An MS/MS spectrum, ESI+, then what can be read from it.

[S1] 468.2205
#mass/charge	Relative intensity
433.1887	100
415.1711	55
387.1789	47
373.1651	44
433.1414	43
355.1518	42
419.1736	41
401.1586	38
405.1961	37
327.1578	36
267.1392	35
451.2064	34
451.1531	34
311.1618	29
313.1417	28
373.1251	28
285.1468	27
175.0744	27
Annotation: No annotation. Observed at 6.5 min.

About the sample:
Source given for the study: environmental samples
MS platform: Q Exactive
Preparation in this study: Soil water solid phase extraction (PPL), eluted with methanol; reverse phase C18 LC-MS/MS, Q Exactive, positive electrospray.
Study design: Non-targeted LC-MS/MS of dissolved organic matter extracted from Amazon rain-forest soil water. Samples appear to be taken at several sites, replicate plots and depths or times, alongside blanks and QC runs.
Method: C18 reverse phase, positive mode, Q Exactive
Material: soil dissolved organic matter
Extract: solid phase extraction (PPL), methanol
Setting: Amazon rain-forest soil
Data set: Soil DOM
